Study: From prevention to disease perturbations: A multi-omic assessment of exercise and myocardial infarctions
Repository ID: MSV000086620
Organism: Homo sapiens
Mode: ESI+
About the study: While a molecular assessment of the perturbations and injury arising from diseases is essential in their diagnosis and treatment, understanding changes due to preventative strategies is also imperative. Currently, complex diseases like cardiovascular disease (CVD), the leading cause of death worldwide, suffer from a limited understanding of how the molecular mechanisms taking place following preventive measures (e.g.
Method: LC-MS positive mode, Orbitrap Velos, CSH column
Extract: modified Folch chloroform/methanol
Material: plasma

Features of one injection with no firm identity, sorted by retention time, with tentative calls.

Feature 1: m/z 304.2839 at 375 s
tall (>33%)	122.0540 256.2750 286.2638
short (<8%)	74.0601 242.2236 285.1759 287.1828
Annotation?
Tentative composition C17H38NO3+.

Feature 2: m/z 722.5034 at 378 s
tall (>33%)	133.0857 [C6H13O3+] 247.2054 [C17H27O+] 291.2316 [C19H31O2+]
medium (8-33%)	121.0645 [C8H9O+] 131.0701 [C6H11O3+] 147.0803 [C10H11O+] 165.0909 [C10H13O2+] 177.1118 [C8H17O4+] 209.1170 [C12H17O3+] 273.2209 [C19H29O+] 335.2575 [C21H35O3+]
short (<8%)	149.0959 [C10H13O+] 163.1117 175.0963 [C8H15O4+] 191.1064 [C12H15O2+] 193.1223 [C12H17O2+] 211.1326 221.1381 [C10H21O5+] 289.2521 [C20H33O+] 317.2466 [C21H33O2+] 705.4775 [C37H69O12+ (loss of NH3)] 722.5022 [C37H72NO12+ precursor]
Which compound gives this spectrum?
[M+NH4]+ of C37H68O12; a weak lead is CCCCCCCCCc1ccc(OCCOCCOCCOCCOCCOCCOCCOCCOCCOCCOCCO)cc1 or something close to it. Likely class: Phenol ethers. Estimated probability 0.53.
Structure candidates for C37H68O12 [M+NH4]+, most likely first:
  CCCCCCCCCc1ccc(OCCOCCOCCOCCOCCOCCOCCOCCOCCOCCOCCO)cc1: 39%
  CCCCCCC(C)(C)c1ccc(OCCOCCOCCOCCOCCOCCOCCOCCOCCOCCOCCO)cc1: 5%
  CCC(C)CCC(CC)c1ccc(OCCOCCOCCOCCOCCOCCOCCOCCOCCOCCOCCO)cc1: 5%
  CCCCCC(C)(CC)c1ccc(OCCOCCOCCOCCOCCOCCOCCOCCOCCOCCOCCO)cc1: 4%
  none of these: 47%

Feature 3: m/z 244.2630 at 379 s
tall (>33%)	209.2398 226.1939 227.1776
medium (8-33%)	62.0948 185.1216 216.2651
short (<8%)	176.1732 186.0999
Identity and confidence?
Tentative composition C15H34NO+. A better scan would help confirm this. Some main peaks are unassigned, so the spectrum may be mixed.

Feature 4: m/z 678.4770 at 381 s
tall (>33%)	133.0859 [C6H13O3+] 247.2057 [C17H27O+] 291.2318 [C19H31O2+]
medium (8-33%)	121.0647 [C8H9O+] 131.0703 [C6H11O3+] 147.0805 [C10H11O+] 165.0910 [C10H13O2+] 177.1121 [C8H17O4+] 209.1171 [C12H17O3+] 273.2213 [C19H29O+] 335.2581 [C21H35O3+]
short (<8%)	149.0961 [C10H13O+] 163.1118 175.0965 [C8H15O4+] 191.1066 [C12H15O2+] 193.1225 [C12H17O2+] 211.1328 [C12H19O3+] 221.1385 [C10H21O5+] 289.2524 317.2473 661.4512 [C35H65O11+ (loss of NH3)] 678.4774 [C35H68NO11+ precursor]
Identity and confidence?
[M+NH4]+ of C35H64O11; a weak lead is CCCCCCCCCc1ccc(OCCOCCOCCOCCOCCOCCOCCOCCOCCOCCO)cc1 or something close to it. Estimated probability 0.53.
Structure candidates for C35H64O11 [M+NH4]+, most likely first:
  CCCCCCCCCc1ccc(OCCOCCOCCOCCOCCOCCOCCOCCOCCOCCO)cc1: 34%
  CC(C)CC(C)CC(C)c1ccc(OCCOCCOCCOCCOCCOCCOCCOCCOCCOCCO)cc1: 6%
  CCC(C)CCC(CC)c1ccc(OCCOCCOCCOCCOCCOCCOCCOCCOCCOCCO)cc1: 6%
  CCCCCCC(C)(C)c1ccc(OCCOCCOCCOCCOCCOCCOCCOCCOCCOCCO)cc1: 4%
  CC(C)CCCCCCc1ccc(OCCOCCOCCOCCOCCOCCOCCOCCOCCOCCO)cc1: 3%
  none of these: 47%

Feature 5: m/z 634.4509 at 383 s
tall (>33%)	133.0858 [C6H13O3+] 247.2057 [C17H27O+] 291.2318 [C19H31O2+]
medium (8-33%)	121.0647 [C8H9O+] 147.0805 [C10H11O+] 165.0910 [C10H13O2+] 177.1121 [C8H17O4+] 209.1172 [C12H17O3+] 273.2213 [C19H29O+] 292.2351
short (<8%)	131.0703 [C6H11O3+] 134.0892 149.0961 [C10H13O+] 163.1118 [C11H15O+] 167.1067 175.0967 191.1067 [C12H15O2+] 193.1223 [C12H17O2+] 221.1388 248.2089 289.2526 335.2581 [C21H35O3+]
Identity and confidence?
[M+NH4]+ of C33H60O10; best candidate, uncertain: Nonoxynol-9, CCCCCCCCCc1ccc(OCCOCCOCCOCCOCCOCCOCCOCCOCCO)cc1. Likely class: Phenol ethers. Estimated probability 0.53.
Structure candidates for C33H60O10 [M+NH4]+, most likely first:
  Nonoxynol-9, CCCCCCCCCc1ccc(OCCOCCOCCOCCOCCOCCOCCOCCOCCO)cc1: 53%
  CCC(C)CCC(CC)c1ccc(OCCOCCOCCOCCOCCOCCOCCOCCOCCO)cc1: 7%
  CCC(C)CC(C)(CC)c1ccc(OCCOCCOCCOCCOCCOCCOCCOCCOCCO)cc1: 6%
  CCCCCCC(C)(C)c1ccc(OCCOCCOCCOCCOCCOCCOCCOCCOCCO)cc1: 5%
  none of these: 29%

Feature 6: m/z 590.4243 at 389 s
tall (>33%)	104.1067 133.0858 291.2317 [C19H31O2+] 531.2474
medium (8-33%)	121.0646 [C8H9O+] 165.0909 [C10H13O2+] 177.1120 209.1170 [C12H17O3+] 247.2055 [C17H27O+] 447.2583 [C22H39O9+]
short (<8%)	146.9815 147.0804 [C10H11O+] 191.1066 221.1384 273.2212 335.2578 573.3995 [C31H57O9+ (loss of NH3)]
Best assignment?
Composition C31H60NO9+; not identified further. Likely class: Phenol ethers. Estimated probability 0.98.

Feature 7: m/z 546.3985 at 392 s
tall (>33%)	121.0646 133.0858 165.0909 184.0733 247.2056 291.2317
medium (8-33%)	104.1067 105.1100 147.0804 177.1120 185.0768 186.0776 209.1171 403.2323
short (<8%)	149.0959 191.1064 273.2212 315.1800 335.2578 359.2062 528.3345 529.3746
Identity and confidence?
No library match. Formula: undetermined. Fragments with one fitting formula: 149.0959 C10H13O+, 133.0858 C6H13O3+, 121.0646 C8H9O+, 104.1067 C5H14NO+.

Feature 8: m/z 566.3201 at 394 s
tall (>33%)	104.1068 [C5H14NO+] 507.2479 [C25H41NaO7P+ (loss of C3H9N)]
medium (8-33%)	566.3217 [C28H50NNaO7P+ precursor]
short (<8%)	146.9818 [C2H5NaO4P+]
Annotation?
Probably LPC 20:4, C28H50NO7P, as [M+Na]+. Estimated probability 0.89.

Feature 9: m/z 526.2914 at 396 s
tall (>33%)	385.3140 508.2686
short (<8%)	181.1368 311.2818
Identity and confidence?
Composition C27H45NO7P+; not identified further. A better scan would help confirm this. Some main peaks are unassigned, so the spectrum may be mixed.

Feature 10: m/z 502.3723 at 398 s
tall (>33%)	121.0646 [C8H9O+] 133.0858 165.0909 [C10H13O2+] 247.2055 [C17H27O+] 291.2316 359.2060 [C18H31O7+] 361.2732
medium (8-33%)	147.0804 [C10H11O+] 177.1119 209.1170 [C12H17O3+] 271.1536 [C14H23O5+] 443.2551 485.3474 [C27H49O7+ (loss of NH3)]
short (<8%)	93.0695 119.0853 129.0548 149.0959 [C10H13O+] 163.1116 [C11H15O+] 191.1063 203.1792 [C15H23+] 315.1798 [C16H27O6+] 335.2578
Which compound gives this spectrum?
[M+NH4]+ of C27H48O7; a weak lead is CCCCCCCCCc1ccc(OCCOCCOCCOCCOCCOCCO)cc1 or something close to it. Likely class: Benzene and substituted derivatives. Estimated probability 0.51.
Structure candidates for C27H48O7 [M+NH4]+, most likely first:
  CCCCCCCCCc1ccc(OCCOCCOCCOCCOCCOCCO)cc1: 37%
  CCCCCCC(C)(C)c1ccc(OCCOCCOCCOCCOCCOCCO)cc1: 29%
  CCC(C)CCC(CC)c1ccc(OCCOCCOCCOCCOCCOCCO)cc1: 4%
  none of these: 30%

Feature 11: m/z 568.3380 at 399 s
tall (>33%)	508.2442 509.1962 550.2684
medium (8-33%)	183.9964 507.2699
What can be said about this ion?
Composition C30H51NO7P+; not identified further. A better scan would help confirm this. Some main peaks are unassigned, so the spectrum may be mixed.

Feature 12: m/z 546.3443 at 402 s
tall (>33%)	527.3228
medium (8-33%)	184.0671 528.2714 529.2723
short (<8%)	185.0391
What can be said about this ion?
Composition C28H51NO7P+; not identified further. The selected precursor is its M+2 isotope peak.

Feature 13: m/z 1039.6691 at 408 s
tall (>33%)	104.1068 [C5H14NO+] 184.0734 [C5H15NO4P+] 520.3400
medium (8-33%)	502.3296 521.3424
short (<8%)	124.9998 258.1102
Annotation?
Tentative composition C52H101N2O14P2+. Estimated probability 0.84.

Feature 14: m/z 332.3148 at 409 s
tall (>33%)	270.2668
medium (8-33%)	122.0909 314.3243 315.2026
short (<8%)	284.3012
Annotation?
Tentative composition C19H42NO3+. A better scan would help confirm this.

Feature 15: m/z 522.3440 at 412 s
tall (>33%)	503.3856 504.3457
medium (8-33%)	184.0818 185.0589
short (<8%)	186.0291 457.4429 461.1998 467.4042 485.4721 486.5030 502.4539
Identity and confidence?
Tentative composition C26H51NO7P+. The selected precursor is its M+2 isotope peak.

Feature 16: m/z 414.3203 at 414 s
tall (>33%)	121.0646 [C8H9O+] 165.0909 [C10H13O2+] 271.1536 [C14H23O5+]
medium (8-33%)	133.0857 209.1169 [C12H17O3+] 226.2530 [C15H32N+] 247.2054 291.2319
short (<8%)	93.0694 147.0805 [C10H11O+] 150.0585 177.1118 183.1015 [C10H15O3+] 227.1273 [C12H19O4+] 244.2625 [C15H34NO+] 301.1399 332.2530
Which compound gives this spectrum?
Ion C23H44NO5+, likely [M+NH4]+ of C23H40O5; structure open. Estimated probability 0.96.
Structure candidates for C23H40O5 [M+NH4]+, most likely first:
  CCCCCCC(C)(C)c1ccc(OCCOCCOCCOCCO)cc1: 30%
  none of these: 70%

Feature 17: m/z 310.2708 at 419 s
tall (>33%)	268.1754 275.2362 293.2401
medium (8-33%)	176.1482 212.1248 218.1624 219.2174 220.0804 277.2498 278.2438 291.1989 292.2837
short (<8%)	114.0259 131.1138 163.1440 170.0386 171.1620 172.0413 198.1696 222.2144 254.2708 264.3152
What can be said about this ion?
Tentative composition C17H37NNaO2+. This ion alone may not settle the call.

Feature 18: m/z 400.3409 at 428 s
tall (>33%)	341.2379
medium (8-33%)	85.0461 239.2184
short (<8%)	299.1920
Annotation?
Tentative composition C23H46NO4+. A better scan would help confirm this. Some main peaks are unassigned, so the spectrum may be mixed.

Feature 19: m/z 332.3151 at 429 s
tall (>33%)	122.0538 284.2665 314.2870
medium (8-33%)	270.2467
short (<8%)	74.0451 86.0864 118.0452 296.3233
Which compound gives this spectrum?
Tentative composition C19H42NO3+. A better scan would help confirm this. Some main peaks are unassigned, so the spectrum may be mixed.

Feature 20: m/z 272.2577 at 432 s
tall (>33%)	244.2633 [C15H34NO+ (loss of CO)] 254.2477 [C16H32NO+ (loss of H2O)] 272.2587 [C16H34NO2+ precursor]
What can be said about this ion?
Ion C16H34NO2+, likely [M+H]+ of C16H33NO2; structure open. Estimated probability 0.84.

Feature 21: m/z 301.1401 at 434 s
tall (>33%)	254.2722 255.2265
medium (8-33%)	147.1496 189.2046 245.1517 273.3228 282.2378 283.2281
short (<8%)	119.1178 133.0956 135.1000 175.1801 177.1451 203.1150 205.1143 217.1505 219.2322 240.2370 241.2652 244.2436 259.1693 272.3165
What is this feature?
Tentative composition C16H22NaO4+. A better scan would help confirm this.

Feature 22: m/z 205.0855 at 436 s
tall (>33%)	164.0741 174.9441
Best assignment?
Tentative composition C12H13O3+. A better scan would help confirm this.
